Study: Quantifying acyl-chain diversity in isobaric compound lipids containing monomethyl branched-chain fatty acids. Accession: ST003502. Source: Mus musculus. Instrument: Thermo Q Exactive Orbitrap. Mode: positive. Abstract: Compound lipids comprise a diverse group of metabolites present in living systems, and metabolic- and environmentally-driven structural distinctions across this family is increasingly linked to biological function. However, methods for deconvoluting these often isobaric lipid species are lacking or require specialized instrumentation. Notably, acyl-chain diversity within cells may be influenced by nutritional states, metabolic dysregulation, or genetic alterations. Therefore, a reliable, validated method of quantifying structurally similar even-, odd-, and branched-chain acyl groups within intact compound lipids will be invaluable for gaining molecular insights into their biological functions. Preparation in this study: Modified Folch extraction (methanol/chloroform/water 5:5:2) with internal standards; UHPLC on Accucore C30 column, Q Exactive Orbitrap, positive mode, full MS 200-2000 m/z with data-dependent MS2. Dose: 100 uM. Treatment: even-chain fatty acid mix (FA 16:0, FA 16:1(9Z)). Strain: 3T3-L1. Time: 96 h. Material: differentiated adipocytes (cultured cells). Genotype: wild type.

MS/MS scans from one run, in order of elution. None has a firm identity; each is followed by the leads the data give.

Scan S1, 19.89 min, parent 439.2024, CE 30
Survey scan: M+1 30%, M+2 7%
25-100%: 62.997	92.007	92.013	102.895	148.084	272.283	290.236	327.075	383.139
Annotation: Tentative composition C26H32O4P+. May be an in-source fragment. Some main peaks are unassigned, so the spectrum may be mixed.

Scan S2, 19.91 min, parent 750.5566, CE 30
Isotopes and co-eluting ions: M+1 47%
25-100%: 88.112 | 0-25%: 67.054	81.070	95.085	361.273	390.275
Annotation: Small ions: 88.112 C5H14N+. Formula candidates: C49H72N3O3+ 0.30.

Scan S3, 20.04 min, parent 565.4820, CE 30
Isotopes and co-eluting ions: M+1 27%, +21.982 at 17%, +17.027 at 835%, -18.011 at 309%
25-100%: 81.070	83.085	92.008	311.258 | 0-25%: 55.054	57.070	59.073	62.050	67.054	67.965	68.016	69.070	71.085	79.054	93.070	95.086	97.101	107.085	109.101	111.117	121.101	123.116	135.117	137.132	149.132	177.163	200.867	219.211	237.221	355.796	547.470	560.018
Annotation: Ion C35H65O5+, likely [M+H]+ of C35H64O5; structure open. Class: Glycerolipids.
Peak formulas, by exact mass: 55.054 C4H7+; 57.070 C4H9+; 67.054 C5H7+; 69.070 C5H9+; 71.085 C5H11+; 79.054 C6H7+; 81.070 C6H9+; 83.085 C6H11+; 93.070 C7H9+; 95.086 C7H11+; 97.101 C7H13+; 107.085 C8H11+; 109.101 C8H13+; 111.117 C8H15+; 121.101 C9H13+; 123.116 C9H15+; 135.117 C10H15+; 137.132 C10H17+; 149.132 C11H17+; 177.163 C13H21+; 219.211 C16H27+; 237.221 C16H29O+; 311.258 C19H35O3+; 547.470 C35H63O4+ (H2O lost)

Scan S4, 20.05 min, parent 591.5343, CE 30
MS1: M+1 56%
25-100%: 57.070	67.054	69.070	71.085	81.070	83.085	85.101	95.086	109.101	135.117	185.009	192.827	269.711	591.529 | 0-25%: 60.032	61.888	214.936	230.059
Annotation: Formula candidates: C38H71O4+ 0.86. Under C38H71O4+: assigned ions: 135.117 C10H15+, 109.101 C8H13+, 95.086 C7H11+, 85.101 C6H13+, 83.085 C6H11+, 81.070 C6H9+, 71.085 C5H11+, 69.070 C5H9+, 67.054 C5H7+, 57.070 C4H9+.

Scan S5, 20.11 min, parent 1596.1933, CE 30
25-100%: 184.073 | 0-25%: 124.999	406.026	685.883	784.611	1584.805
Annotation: Tentative composition C90H169N2O16P2+.
Peak formulas, by exact mass: 124.999 C2H6O4P+; 184.073 C5H15NO4P+

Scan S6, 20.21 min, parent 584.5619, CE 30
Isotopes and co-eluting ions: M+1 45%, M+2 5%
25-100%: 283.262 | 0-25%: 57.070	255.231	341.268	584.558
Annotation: Tentative composition C36H74NO4+. This scan alone may not settle the call.
Peak formulas, by exact mass: 283.262 C18H35O2+; 584.558 C36H74NO4+ (precursor)

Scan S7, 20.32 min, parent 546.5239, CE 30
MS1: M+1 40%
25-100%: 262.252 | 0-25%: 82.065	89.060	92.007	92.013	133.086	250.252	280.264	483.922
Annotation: Tentatively the lipid Cer 36:2;O2 (C36H69NO3, [M+H-H2O]+).
Peak formulas, by exact mass: 250.252 C17H32N+; 262.252 C18H32N+

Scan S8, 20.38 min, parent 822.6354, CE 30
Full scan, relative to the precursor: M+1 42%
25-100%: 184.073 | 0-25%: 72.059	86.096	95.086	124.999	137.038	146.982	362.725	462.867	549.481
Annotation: Probably PC O-40:5, C48H88NO7P, as [M+H]+.
Peak formulas, by exact mass: 86.096 C5H12N+; 184.073 C5H15NO4P+

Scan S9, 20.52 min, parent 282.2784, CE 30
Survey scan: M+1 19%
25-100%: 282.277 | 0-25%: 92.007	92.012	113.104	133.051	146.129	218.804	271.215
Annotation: Tentative composition C18H36NO+. This scan alone may not settle the call.

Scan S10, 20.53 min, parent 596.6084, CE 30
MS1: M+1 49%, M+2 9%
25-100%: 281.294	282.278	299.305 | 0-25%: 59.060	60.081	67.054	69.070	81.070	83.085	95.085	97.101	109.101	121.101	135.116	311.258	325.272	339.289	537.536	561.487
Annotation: Formula candidates: C37H78N3O2+ 0.16.

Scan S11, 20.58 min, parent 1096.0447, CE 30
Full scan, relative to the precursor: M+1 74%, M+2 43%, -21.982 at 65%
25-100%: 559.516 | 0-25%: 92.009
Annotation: Ion formula C68H136N4NaO4+; adduct and structure open. This ion alone may not settle the call. Some main peaks are unassigned, so the spectrum may be mixed.

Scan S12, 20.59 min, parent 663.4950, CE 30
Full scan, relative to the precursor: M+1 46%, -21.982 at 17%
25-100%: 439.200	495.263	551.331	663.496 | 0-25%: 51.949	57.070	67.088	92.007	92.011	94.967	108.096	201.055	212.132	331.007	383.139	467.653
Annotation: Ion formula C41H68NaO5+; adduct and structure open. This ion alone may not settle the call. Some main peaks are unassigned, so the spectrum may be mixed.

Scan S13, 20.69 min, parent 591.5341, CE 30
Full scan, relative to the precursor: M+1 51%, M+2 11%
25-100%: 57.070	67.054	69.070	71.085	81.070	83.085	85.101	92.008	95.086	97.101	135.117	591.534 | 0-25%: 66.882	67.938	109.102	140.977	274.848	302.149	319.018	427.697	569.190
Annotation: Small ions: 135.117 C10H15+, 97.101 C7H13+, 95.086 C7H11+, 85.101 C6H13+, 83.085 C6H11+, 81.070 C6H9+, 71.085 C5H11+, 69.070 C5H9+, 67.054 C5H7+, 57.070 C4H9+.

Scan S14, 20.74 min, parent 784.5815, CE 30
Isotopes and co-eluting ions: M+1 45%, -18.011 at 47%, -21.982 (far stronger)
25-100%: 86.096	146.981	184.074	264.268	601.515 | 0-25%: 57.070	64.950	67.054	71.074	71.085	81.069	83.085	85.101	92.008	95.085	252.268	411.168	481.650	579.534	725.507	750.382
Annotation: Ion formula C42H84NNaO8P+; adduct and structure open. Class: Glycerophospholipids.
Peak formulas, by exact mass: 57.070 C4H9+; 67.054 C5H7+; 71.085 C5H11+; 81.069 C6H9+; 83.085 C6H11+; 85.101 C6H13+; 86.096 C5H12N+; 95.085 C7H11+; 146.981 C2H5NaO4P+; 252.268 C17H34N+; 264.268 C18H34N+; 579.534 C37H71O4+; 601.515 C37H70NaO4+; 725.507 C39H75NaO8P+ (C3H9N lost)

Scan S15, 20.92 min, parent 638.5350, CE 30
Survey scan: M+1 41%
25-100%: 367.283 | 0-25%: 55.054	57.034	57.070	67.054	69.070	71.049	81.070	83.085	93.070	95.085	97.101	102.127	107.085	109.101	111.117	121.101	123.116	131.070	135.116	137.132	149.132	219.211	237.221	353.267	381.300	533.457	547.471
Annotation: Tentative composition C38H72NO6+.
Peak formulas, by exact mass: 55.054 C4H7+; 57.034 C3H5O+; 67.054 C5H7+; 69.070 C5H9+; 81.070 C6H9+; 83.085 C6H11+; 93.070 C7H9+; 95.085 C7H11+; 97.101 C7H13+; 107.085 C8H11+; 109.101 C8H13+; 111.117 C8H15+; 121.101 C9H13+; 123.116 C9H15+; 135.116 C10H15+; 137.132 C10H17+; 149.132 C11H17+; 219.211 C16H27+; 237.221 C16H29O+; 367.283 C22H39O4+; 547.471 C35H63O4+ (C3H9NO2 lost)

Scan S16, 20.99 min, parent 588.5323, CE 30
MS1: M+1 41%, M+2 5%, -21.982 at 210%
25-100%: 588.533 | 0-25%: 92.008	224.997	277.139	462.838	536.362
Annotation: Ion formula C36H71NNaO3+; adduct and structure open. This ion alone may not settle the call.
